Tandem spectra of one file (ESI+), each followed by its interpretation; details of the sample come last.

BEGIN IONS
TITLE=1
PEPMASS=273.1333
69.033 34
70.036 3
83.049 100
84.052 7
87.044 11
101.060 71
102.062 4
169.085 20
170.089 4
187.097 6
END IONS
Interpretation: Ion C13H21O6+, likely [M+H]+ of C13H20O6; structure open. Estimated probability 0.73. RT 7.9 min.
Fragment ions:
  69.033 = C4H5O+
  83.049 = C5H7O+ (C8H14O5 lost)
  87.044 = C4H7O2+ (C9H14O4 lost)
  101.060 = C5H9O2+ (C8H12O4 lost)
  169.085 = C9H13O3+ (C4H8O3 lost)
  187.097 = C9H15O4+ (C4H6O2 lost)
Candidates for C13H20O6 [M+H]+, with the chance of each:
  0.15 CC1CCC(=O)OC(C)CC(=O)OC(C)CC(=O)O1 (in silico)
  0.11 CC1CC(=O)OC(CCCC2OC(=O)CC(C)O2)O1
  0.05 CCC1CC(=O)OC(C)CC(=O)OC(C)CC(=O)O1
  0.04 C=C(C)C(=O)OCC(CO)(CO)COC(=O)C(=C)C
  0.65 something else

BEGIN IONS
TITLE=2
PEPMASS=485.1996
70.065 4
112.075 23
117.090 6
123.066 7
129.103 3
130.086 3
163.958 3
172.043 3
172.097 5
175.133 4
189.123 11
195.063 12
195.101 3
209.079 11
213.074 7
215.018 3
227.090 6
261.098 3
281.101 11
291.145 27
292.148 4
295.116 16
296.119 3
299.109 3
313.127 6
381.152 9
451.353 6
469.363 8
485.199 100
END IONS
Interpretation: Fragments with one fitting formula: 123.066 C5H7N4+, 112.075 C6H10NO+, 70.065 C4H8N+. No confident formula. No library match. RT 8.0 min.

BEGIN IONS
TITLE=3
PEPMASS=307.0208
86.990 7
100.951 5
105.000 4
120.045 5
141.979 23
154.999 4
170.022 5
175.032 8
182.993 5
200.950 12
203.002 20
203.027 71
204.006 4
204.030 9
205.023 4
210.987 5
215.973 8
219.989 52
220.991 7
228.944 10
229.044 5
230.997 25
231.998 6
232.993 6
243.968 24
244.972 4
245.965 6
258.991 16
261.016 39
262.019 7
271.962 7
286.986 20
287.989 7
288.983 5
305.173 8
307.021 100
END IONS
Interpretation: Ion C13H11N2O3S2+, likely [M+H]+ of C13H10N2O3S2; structure open. Class: Carboxylic acids and derivatives. Estimated probability 0.84. RT 8.0 min.
Fragment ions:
  86.990 = C3H3OS+
  100.951 = C3HS2+
  105.000 = C3H5O2S+
  120.045 = C7H6NO+ (C6H5NO2S2 lost)
  141.979 = C5H4NS2+ (C8H7NO3 lost)
  154.999 = C7H7S2+ (C6H4N2O3 lost)
  175.032 = C9H7N2S+ (C4H4O3S lost)
  182.993 = C8H7OS2+ (C5H4N2O2 lost)
  203.027 = C10H7N2OS+ (C3H4O2S lost)
  210.987 = C9H7O2S2+ (C4H4N2O lost)
  219.989 = C10H6NOS2+ (C3H5NO2 lost)
  229.044 = C12H9N2OS+ (CH2O2S lost)
  261.016 = C12H9N2OS2+ (CH2O2 lost)
  307.021 = C13H11N2O3S2+ precursor
Candidates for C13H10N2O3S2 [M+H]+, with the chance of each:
  0.44 O=C(O)C1CSC(c2csc(-c3ccccc3O)n2)=N1
  0.05 O=C(O)C1CSC(C=Cc2nc3ccc(O)cc3s2)=N1
  0.51 something else

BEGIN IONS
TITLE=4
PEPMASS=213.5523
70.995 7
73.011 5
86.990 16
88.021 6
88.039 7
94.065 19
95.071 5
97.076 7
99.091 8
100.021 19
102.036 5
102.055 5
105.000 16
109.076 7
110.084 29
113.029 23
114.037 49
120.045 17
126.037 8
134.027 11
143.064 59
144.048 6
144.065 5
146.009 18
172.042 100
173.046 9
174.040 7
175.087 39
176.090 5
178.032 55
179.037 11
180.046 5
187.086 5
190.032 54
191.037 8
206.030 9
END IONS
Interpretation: No confident formula. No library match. RT 8.4 min.

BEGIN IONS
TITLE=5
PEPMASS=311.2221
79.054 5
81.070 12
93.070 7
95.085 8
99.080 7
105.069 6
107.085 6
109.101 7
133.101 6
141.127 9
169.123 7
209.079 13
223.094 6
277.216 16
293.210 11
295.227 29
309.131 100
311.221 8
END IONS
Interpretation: Fragments with one fitting formula: 141.127 C9H17O+, 133.101 C10H13+, 109.101 C8H13+, 107.085 C8H11+, 105.069 C8H9+, 95.085 C7H11+, 93.070 C7H9+, 81.070 C6H9+, 79.054 C6H7+. No confident formula. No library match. RT 8.5 min.

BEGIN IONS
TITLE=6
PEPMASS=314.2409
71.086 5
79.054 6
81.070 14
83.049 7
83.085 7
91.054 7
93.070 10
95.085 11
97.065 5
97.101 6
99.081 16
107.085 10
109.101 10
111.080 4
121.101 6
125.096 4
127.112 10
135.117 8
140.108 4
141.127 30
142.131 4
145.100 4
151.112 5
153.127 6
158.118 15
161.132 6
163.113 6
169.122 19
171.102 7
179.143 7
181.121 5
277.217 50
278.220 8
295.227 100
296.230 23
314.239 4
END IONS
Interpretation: Ion formula probably C18H33O4+. What was isolated is the M+1 isotope of that ion. Estimated probability 0.79. RT 8.6 min.

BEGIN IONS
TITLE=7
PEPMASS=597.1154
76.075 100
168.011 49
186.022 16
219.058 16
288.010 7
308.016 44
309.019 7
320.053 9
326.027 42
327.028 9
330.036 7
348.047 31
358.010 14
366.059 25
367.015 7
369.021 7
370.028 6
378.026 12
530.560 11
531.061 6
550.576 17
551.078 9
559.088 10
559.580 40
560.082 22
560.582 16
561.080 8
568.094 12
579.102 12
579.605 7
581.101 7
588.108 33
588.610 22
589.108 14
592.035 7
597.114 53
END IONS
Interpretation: Fragments with one fitting formula: 76.075 C3H10NO+. No confident formula. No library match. RT 9.2 min.

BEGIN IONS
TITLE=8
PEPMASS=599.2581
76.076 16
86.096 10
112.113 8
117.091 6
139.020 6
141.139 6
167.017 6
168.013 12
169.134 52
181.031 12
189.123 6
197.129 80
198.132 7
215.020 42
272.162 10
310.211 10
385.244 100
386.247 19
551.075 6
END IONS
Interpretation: Fragments with one fitting formula: 169.134 C9H17N2O+, 141.139 C8H17N2+, 117.091 C6H13O2+, 86.096 C5H12N+, 76.076 C3H10NO+. No confident formula. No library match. RT 9.4 min.

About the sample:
Sample origin: Burkholderia cenocepacia
Acquired on: impact II
Preparation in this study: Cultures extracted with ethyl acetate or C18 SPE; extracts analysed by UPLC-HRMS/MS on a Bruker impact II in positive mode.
Sample metadata: genotype: hmgA mutant (pyomelanin-producing); medium: synthetic CF sputum medium (SCFM2); method: positive mode, impact II; strain: K56-2
Data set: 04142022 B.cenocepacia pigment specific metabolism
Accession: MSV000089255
